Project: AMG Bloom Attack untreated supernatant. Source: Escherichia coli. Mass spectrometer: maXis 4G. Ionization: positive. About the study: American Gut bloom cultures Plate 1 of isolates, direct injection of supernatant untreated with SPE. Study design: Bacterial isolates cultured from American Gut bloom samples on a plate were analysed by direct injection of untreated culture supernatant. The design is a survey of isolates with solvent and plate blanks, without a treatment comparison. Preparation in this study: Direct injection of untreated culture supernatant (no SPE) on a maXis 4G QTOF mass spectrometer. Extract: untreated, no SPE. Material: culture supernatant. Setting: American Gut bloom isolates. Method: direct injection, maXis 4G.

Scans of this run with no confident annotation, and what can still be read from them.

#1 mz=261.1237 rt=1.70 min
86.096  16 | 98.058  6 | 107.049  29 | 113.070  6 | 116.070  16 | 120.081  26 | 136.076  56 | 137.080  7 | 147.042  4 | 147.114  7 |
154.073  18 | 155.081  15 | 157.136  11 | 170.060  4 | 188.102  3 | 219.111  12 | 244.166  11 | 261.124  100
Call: Likely cyclo(tyrosyl-prolyl), O=C1NC(Cc2ccc(O)cc2)C(=O)N2CCCC12 or a close isomer (C14H16N2O3, [M+H]+). Likely class: Carboxylic acids and derivatives. This scan alone may not settle the call.
Peak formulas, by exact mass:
m/z 86.096 C5H12N+
m/z 107.049 C7H7O+
m/z 113.070 C5H9N2O+
m/z 120.081 C8H10N+
m/z 136.076 C8H10NO+
m/z 154.073 C7H10N2O2+•
m/z 170.060 C11H8NO+
m/z 261.124 precursor
Chance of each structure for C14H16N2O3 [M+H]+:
80% cyclo(tyrosyl-prolyl), O=C1NC(Cc2ccc(O)cc2)C(=O)N2CCCC12
20% not listed

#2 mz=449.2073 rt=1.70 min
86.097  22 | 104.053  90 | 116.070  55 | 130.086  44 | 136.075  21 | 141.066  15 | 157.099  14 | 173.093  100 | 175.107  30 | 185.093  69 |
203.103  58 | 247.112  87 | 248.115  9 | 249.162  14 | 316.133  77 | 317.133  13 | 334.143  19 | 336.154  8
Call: Likely CSCCC(NC(=O)C(NC(=O)C(N)C(C)O)C(C)O)C(=O)N1CCCC1C(=O)O or a close isomer (C18H32N4O7S, [M+H]+). Likely class: Carboxylic acids and derivatives.
Peak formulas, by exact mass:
m/z 86.097 C5H12N+
m/z 104.053 C4H10NS+
m/z 116.070 C5H10NO2+
m/z 130.086 C6H12NO2+
m/z 136.075 C6H8N4+•
m/z 141.066 C6H9N2O2+
m/z 173.093 C7H13N2O3+
m/z 175.107 C7H15N2O3+
m/z 185.093 C8H13N2O3+
m/z 203.103 C8H15N2O4+
m/z 247.112 C10H19N2O3S+
m/z 249.162 C14H21N2O2+
m/z 316.133 C13H22N3O4S+
m/z 334.143 C13H24N3O5S+
m/z 336.154 C16H22N3O5+
Chance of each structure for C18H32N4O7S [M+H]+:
77% CSCCC(NC(=O)C(NC(=O)C(N)C(C)O)C(C)O)C(=O)N1CCCC1C(=O)O
23% not listed

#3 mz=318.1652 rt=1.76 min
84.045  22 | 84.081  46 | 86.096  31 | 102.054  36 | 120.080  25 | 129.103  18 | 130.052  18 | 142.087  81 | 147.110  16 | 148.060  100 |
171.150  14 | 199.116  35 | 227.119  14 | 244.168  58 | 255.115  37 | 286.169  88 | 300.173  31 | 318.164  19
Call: Tentative composition C13H24N3O6+. This scan alone may not settle the call.
Peak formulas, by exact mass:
m/z 84.045 C4H6NO+
m/z 84.081 C5H10N+
m/z 86.096 C5H12N+
m/z 102.054 C4H8NO2+
m/z 129.103 C6H13N2O+
m/z 130.052 C8H6N2+•
m/z 142.087 C7H12NO2+
m/z 148.060 C5H10NO4+
m/z 171.150 C9H19N2O+
m/z 318.164 precursor

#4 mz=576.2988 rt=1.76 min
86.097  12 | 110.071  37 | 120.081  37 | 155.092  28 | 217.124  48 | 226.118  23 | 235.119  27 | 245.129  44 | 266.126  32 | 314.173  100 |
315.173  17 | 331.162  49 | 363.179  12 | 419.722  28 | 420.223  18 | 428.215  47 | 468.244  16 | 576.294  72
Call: Low-mass fragments fit 155.092 C6H11N4O+, 120.081 C8H10N+, 110.071 C5H8N3+, 86.097 C5H12N+. Often a marker: 120.081 (phenylalanine immonium), 110.071 (histidine immonium); isomers are possible.

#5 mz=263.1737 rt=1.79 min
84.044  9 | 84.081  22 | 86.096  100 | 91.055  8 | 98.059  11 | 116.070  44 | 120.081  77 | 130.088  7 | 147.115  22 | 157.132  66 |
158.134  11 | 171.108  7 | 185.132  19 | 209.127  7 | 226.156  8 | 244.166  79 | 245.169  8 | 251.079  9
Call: Low-mass fragments fit 116.070 C5H10NO2+, 86.096 C5H12N+, 84.081 C5H10N+, 84.044 C4H6NO+. Often a marker: 86.096 (leucine or isoleucine immonium), 84.081 (lysine or pipecolate immonium); isomers are possible.

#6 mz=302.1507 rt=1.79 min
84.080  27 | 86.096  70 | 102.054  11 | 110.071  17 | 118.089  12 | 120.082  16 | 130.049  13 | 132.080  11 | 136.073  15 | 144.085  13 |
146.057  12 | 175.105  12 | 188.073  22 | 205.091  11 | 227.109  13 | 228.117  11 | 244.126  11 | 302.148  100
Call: The ion is C16H20N3O3+. This scan alone may not settle the call.

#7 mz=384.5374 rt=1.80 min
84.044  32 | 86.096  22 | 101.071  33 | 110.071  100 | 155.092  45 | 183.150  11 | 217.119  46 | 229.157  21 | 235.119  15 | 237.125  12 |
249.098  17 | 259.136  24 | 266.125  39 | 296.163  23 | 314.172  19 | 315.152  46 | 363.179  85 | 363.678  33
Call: Low-mass fragments fit 155.092 C6H11N4O+, 110.071 C5H8N3+, 101.071 C4H9N2O+, 86.096 C5H12N+, 84.044 C4H6NO+. Often a marker: 110.071 (histidine immonium), 86.096 (leucine or isoleucine immonium), 84.044 (glutamate or glutamine fragment); isomers are possible.

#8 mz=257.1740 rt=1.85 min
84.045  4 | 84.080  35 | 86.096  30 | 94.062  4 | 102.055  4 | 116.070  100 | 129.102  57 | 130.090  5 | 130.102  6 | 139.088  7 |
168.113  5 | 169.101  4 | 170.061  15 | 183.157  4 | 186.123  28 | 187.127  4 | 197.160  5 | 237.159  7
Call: Low-mass fragments fit 86.096 C5H12N+. Often a marker: 86.096 (leucine or isoleucine immonium); isomers are possible.

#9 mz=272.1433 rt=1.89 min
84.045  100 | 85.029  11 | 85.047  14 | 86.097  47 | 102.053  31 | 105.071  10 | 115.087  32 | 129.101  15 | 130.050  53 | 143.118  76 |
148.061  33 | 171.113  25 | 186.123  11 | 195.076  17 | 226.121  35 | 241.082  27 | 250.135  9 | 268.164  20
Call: Low-mass fragments fit 115.087 C5H11N2O+, 86.097 C5H12N+, 85.029 C4H5O2+, 84.045 C4H6NO+. Often a marker: 84.045 (glutamate or glutamine fragment); isomers are possible.

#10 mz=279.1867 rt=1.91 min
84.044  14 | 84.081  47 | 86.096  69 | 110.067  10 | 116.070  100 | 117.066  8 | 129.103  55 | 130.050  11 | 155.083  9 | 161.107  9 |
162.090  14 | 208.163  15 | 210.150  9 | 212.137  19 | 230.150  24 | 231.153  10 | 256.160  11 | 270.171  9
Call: Low-mass fragments fit 161.107 C10H13N2+, 129.103 C6H13N2O+, 117.066 C4H9N2O2+, 86.096 C5H12N+, 84.081 C5H10N+. Often a marker: 86.096 (leucine or isoleucine immonium), 84.081 (lysine or pipecolate immonium); isomers are possible.

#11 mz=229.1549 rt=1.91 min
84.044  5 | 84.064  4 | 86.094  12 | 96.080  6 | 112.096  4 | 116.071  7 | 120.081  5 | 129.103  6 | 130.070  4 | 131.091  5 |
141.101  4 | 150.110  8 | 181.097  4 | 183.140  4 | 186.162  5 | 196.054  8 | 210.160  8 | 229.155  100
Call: The ion is C11H21N2O3+. This scan alone may not settle the call.

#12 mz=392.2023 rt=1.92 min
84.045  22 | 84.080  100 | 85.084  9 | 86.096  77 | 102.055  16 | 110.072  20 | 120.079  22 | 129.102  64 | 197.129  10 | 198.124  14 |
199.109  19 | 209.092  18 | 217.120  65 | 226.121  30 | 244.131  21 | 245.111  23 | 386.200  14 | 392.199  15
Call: Low-mass fragments fit 102.055 C4H8NO2+, 86.096 C5H12N+, 84.080 C5H10N+, 84.045 C4H6NO+. Often a marker: 86.096 (leucine or isoleucine immonium), 84.080 (lysine or pipecolate immonium), 84.045 (glutamate or glutamine fragment); isomers are possible.

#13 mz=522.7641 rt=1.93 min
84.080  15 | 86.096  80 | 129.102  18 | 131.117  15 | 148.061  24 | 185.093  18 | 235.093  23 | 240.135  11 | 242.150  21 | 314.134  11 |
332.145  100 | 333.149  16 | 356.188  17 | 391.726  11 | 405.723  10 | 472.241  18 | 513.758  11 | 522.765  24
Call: Low-mass fragments fit 86.096 C5H12N+, 84.080 C5H10N+. Often a marker: 86.096 (leucine or isoleucine immonium); isomers are possible.

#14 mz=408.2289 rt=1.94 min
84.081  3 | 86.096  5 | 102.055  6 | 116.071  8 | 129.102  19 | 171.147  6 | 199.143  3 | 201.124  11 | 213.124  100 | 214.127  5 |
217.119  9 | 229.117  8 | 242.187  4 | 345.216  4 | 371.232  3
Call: Low-mass fragments fit 116.071 C5H10NO2+, 102.055 C4H8NO2+.

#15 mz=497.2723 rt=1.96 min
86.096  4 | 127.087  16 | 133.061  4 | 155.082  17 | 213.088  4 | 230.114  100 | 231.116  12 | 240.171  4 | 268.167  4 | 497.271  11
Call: Tentatively CCC(C)C(NC(=O)C1CCCN1C(=O)CN)C(=O)N1CCCC1C(=O)NC(CC(N)=O)C(=O)O or a related isomer (C22H36N6O7, [M+H]+). Likely class: Polypeptides.
Peak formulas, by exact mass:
m/z 127.087 C6H11N2O+
m/z 155.082 C7H11N2O2+
m/z 230.114 C9H16N3O4+
m/z 240.171 C12H22N3O2+
m/z 497.271 precursor
Chance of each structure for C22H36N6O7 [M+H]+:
30% CCC(C)C(NC(=O)C1CCCN1C(=O)CN)C(=O)N1CCCC1C(=O)NC(CC(N)=O)C(=O)O
10% CC(C)CC(NC(=O)C1CCCN1C(=O)CN)C(=O)N1CCCC1C(=O)NC(CC(N)=O)C(=O)O (in silico)
60% not listed

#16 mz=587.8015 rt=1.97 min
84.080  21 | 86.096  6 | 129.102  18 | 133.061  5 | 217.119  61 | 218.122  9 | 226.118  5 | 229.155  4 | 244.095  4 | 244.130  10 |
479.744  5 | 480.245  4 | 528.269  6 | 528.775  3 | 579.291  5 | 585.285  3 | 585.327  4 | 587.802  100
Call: Low-mass fragments fit 86.096 C5H12N+, 84.080 C5H10N+. Often a marker: 84.080 (lysine or pipecolate immonium); isomers are possible.

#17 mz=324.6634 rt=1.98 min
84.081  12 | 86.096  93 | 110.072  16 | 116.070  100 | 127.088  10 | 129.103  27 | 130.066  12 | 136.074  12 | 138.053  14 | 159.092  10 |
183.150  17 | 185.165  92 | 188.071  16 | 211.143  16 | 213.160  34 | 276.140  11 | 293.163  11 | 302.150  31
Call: Low-mass fragments fit 116.070 C5H10NO2+, 86.096 C5H12N+, 84.081 C5H10N+. Often a marker: 86.096 (leucine or isoleucine immonium); isomers are possible.

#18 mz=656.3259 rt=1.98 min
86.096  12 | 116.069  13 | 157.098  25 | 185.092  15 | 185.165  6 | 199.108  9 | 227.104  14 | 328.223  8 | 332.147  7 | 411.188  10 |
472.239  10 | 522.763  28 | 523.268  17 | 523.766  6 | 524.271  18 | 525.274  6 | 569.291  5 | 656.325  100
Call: The ion is C28H46N7O11+. Likely class: Polypeptides.
Peak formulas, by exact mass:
m/z 86.096 C5H12N+
m/z 157.098 C7H13N2O2+
m/z 185.092 C8H13N2O3+
m/z 185.165 C10H21N2O+
m/z 199.108 C9H15N2O3+
m/z 569.291 C25H41N6O9+
m/z 656.325 precursor

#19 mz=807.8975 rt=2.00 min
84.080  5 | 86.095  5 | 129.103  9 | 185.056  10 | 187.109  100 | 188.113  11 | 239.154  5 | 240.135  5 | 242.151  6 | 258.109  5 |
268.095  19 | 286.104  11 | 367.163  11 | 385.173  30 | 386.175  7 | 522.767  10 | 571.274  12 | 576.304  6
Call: Low-mass fragments fit 129.103 C6H13N2O+, 84.080 C5H10N+.

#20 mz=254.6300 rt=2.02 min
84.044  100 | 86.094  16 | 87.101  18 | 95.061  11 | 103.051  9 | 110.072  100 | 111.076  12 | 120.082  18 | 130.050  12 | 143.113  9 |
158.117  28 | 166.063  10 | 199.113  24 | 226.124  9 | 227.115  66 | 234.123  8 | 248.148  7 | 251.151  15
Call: Not annotated.

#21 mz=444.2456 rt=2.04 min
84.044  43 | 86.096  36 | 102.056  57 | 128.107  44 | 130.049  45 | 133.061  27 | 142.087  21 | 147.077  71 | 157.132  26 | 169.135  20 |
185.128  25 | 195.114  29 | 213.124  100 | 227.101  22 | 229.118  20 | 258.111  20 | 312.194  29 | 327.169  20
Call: Ion C19H34N5O7+, likely [M+H]+ of C19H33N5O7; structure open. This scan alone may not settle the call.
Peak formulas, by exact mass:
m/z 84.044 C4H6NO+
m/z 86.096 C5H12N+
m/z 102.056 C4H8NO2+
m/z 128.107 C7H14NO+
m/z 130.049 C5H8NO3+
m/z 133.061 C4H9N2O3+
m/z 142.087 C7H12NO2+
m/z 147.077 C5H11N2O3+
m/z 185.128 C9H17N2O2+
m/z 195.114 C10H15N2O2+
m/z 213.124 C10H17N2O3+
m/z 229.118 C10H17N2O4+
m/z 258.111 C12H18O6+•

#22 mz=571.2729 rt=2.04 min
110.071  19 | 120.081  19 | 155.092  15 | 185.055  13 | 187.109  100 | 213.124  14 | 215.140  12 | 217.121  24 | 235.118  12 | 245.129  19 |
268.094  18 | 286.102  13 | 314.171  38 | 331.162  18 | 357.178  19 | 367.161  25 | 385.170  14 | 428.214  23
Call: Ion C24H39N6O10+, likely [M+H]+ of C24H38N6O10; structure open. This scan alone may not settle the call.
Peak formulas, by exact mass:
m/z 110.071 C5H8N3+
m/z 120.081 C8H10N+
m/z 155.092 C6H11N4O+
m/z 185.055 C7H9N2O4+
m/z 187.109 C8H15N2O3+
m/z 213.124 C10H17N2O3+
m/z 215.140 C10H19N2O3+
m/z 245.129 C14H17N2O2+
m/z 268.094 C11H14N3O5+
m/z 314.171 C14H24N3O5+
m/z 428.214 C18H30N5O7+

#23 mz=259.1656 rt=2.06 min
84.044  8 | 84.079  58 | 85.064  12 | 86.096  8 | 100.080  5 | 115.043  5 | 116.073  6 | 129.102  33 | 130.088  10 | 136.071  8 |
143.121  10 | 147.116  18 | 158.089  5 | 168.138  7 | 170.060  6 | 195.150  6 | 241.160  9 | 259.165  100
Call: Tentative composition C12H23N2O4+.

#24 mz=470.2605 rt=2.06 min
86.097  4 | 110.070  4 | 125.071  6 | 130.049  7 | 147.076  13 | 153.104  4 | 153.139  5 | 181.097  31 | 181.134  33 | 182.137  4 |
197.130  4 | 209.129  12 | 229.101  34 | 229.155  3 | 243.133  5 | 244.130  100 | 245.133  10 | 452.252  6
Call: Low-mass fragments fit 147.076 C5H11N2O3+, 130.049 C5H8NO3+. Ranked ion formulas (unconfirmed): C21H36N5O7+ 0.09.

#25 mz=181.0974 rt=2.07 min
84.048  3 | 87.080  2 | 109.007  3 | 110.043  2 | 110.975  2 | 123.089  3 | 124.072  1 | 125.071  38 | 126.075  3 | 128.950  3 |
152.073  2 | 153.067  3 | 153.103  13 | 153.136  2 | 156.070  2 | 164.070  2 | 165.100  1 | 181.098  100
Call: The ion is C9H13N2O2+. This scan alone may not settle the call.
Peak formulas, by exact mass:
m/z 87.080 C5H11O+
m/z 125.071 C6H9N2O+
m/z 153.067 C7H9N2O2+
m/z 153.103 C8H13N2O+
m/z 164.070 C9H10NO2+
m/z 181.098 precursor
